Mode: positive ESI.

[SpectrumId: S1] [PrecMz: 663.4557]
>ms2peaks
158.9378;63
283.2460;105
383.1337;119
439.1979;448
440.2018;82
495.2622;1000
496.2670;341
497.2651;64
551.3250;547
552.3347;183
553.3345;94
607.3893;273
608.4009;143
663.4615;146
Ion formula C42H64O4P+; adduct and structure open. A better scan would help confirm this. Eluted at 500 s.

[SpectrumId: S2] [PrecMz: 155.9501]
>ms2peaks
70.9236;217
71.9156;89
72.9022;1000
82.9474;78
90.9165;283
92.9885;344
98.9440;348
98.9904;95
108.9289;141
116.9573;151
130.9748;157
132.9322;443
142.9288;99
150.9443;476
Likely inorganic or metal-containing ion. Eluted at 573 s.

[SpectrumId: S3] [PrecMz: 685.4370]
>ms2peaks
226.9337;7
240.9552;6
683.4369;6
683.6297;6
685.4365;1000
Ion formula C42H63NaO4P+; adduct and structure open. This ion alone may not settle the call. Eluted at 538 s.

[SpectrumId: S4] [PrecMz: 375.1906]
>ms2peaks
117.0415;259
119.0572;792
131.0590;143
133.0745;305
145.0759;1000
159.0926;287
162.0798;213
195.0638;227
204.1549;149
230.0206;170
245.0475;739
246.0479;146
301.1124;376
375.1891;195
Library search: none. Formula: undetermined. By mass alone: 145.0759 C9H9N2+. Eluted at 348 s.

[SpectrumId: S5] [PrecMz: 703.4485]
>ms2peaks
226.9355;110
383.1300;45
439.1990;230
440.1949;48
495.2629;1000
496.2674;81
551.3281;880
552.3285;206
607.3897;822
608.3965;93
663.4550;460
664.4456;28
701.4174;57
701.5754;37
Ion formula probably C42H65NaO5P+. Eluted at 510 s.

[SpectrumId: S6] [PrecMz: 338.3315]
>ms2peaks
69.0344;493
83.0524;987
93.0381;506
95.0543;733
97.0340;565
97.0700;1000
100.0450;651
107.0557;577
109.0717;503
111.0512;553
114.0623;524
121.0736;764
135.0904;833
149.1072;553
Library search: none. Formula: undetermined. Eluted at 407 s.

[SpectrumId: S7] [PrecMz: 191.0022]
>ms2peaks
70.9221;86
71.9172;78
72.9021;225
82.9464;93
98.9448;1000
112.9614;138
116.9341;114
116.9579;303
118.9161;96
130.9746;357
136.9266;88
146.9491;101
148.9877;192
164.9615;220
Likely inorganic or metal-containing ion. Eluted at 570 s.

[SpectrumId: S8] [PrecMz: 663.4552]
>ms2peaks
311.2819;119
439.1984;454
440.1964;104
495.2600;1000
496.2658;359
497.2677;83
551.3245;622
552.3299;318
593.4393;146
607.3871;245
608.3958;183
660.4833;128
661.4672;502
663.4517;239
Ion formula C42H64O4P+; adduct and structure open. A better scan would help confirm this. Much of the strong signal is not assigned to this ion. Eluted at 438 s.

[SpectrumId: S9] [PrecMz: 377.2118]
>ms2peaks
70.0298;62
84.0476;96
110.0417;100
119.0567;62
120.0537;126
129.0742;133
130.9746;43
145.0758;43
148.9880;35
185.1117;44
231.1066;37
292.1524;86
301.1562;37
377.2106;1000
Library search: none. Formula: undetermined. By mass alone: 145.0758 C9H9N2+. Eluted at 263 s.

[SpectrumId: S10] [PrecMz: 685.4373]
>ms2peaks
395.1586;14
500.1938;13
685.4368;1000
Ion formula probably C37H67O7P2+. A better scan would help confirm this. Eluted at 431 s.

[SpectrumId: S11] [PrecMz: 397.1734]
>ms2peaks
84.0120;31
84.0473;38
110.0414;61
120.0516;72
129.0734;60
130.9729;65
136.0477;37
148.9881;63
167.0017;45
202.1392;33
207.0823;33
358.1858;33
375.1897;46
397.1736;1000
Ion formula probably C20H26N2NaO5+. A better scan would help confirm this. Eluted at 278 s.

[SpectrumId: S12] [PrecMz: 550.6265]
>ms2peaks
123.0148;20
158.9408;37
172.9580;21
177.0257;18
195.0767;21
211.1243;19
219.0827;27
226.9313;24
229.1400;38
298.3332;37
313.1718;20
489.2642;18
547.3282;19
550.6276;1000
Likely inorganic or metal-containing ion. A better scan would help confirm this. Eluted at 489 s.

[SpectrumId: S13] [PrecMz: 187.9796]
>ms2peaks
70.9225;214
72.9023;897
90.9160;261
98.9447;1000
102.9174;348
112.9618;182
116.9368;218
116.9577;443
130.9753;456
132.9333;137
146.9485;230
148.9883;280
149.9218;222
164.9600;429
Likely inorganic or metal-containing ion. Eluted at 570 s.

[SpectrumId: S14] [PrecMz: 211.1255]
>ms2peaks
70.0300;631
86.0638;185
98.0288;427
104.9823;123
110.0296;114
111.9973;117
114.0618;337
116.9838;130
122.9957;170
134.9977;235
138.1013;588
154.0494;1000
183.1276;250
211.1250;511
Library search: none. Formula: undetermined. Eluted at 601 s.

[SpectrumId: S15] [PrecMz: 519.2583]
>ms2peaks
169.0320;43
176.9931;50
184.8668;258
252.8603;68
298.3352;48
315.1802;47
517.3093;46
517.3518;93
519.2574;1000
Ion formula probably C27H34F3N4O3+. A better scan would help confirm this. Eluted at 551 s.

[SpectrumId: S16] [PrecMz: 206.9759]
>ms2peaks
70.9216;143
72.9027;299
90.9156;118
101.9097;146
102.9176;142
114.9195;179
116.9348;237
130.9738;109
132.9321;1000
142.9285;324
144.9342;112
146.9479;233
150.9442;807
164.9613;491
Likely inorganic or metal-containing ion. Eluted at 570 s.

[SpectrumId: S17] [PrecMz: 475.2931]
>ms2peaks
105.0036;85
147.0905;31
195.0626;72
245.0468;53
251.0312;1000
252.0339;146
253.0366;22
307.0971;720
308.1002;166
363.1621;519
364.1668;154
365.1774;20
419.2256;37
Ion formula probably C26H35N8O+. This ion alone may not settle the call. Much of the strong signal is not assigned to this ion. Eluted at 342 s.

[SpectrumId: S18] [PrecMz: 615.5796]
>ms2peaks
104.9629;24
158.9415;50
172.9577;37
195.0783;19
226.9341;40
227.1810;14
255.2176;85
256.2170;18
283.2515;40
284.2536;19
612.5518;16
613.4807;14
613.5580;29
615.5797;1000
Likely inorganic or metal-containing ion. Eluted at 533 s.

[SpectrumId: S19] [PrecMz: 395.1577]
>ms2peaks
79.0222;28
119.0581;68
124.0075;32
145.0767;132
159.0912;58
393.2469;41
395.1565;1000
Ion formula probably C20H24N2NaO5+. A better scan would help confirm this. Eluted at 342 s.

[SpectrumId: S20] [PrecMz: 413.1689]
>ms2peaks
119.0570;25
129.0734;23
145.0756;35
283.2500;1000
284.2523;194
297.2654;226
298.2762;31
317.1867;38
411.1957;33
Ion formula probably C20H26N2NaO6+. This ion alone may not settle the call. Much of the strong signal is not assigned to this ion. Eluted at 338 s.

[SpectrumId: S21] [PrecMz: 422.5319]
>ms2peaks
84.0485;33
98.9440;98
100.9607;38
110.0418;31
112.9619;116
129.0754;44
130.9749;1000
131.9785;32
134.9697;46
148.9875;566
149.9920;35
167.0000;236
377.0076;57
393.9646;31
Likely inorganic or metal-containing ion. Eluted at 579 s.

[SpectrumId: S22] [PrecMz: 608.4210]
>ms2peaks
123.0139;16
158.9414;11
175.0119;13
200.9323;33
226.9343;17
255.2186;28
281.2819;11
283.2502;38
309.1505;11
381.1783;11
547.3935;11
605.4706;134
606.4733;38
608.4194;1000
Ion formula probably C31H64NO6P2+. A better scan would help confirm this. Eluted at 473 s.

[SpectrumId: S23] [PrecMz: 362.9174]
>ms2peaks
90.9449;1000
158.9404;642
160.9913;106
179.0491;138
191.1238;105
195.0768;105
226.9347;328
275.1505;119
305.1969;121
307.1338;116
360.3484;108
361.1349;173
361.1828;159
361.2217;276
Likely inorganic or metal-containing ion. Eluted at 548 s.

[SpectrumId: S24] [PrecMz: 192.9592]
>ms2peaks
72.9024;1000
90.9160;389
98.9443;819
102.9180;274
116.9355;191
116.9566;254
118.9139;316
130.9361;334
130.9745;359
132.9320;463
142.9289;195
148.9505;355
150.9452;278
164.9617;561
Likely inorganic or metal-containing ion. Eluted at 569 s.

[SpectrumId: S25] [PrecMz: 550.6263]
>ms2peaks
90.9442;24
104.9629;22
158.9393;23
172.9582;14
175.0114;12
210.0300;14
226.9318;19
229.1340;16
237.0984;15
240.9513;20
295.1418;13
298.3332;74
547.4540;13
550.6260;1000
Likely inorganic or metal-containing ion. A better scan would help confirm this. Eluted at 534 s.

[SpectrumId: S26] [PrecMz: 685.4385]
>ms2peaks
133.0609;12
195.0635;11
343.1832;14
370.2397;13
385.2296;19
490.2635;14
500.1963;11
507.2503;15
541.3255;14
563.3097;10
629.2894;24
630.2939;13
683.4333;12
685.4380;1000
Ion formula probably C42H63NaO4P+. This ion alone may not settle the call. Eluted at 412 s.

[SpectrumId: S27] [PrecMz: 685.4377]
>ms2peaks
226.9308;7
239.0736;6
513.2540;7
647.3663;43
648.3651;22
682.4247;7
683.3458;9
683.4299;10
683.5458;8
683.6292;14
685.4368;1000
Ion formula C42H63NaO4P+; adduct and structure open. This ion alone may not settle the call. Eluted at 469 s.

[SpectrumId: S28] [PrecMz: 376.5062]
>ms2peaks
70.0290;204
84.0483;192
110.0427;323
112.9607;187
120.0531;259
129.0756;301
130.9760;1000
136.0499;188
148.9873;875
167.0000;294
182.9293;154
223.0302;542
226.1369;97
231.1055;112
Likely inorganic or metal-containing ion. A better scan would help confirm this. Eluted at 579 s.

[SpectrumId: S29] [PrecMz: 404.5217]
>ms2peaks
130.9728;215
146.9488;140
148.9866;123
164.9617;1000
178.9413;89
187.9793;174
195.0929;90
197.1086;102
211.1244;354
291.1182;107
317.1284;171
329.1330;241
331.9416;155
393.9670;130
Likely inorganic or metal-containing ion. A better scan would help confirm this. Eluted at 600 s.

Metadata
Study organism: Skin microbe isolates
Acquired on: impact HD
Material: culture extract of skin isolate
Extract: SPE HLB, 100% MeOH elution
Setting: human skin isolate
Medium: TSB
Data set: Human Skin Microbiome Isolates
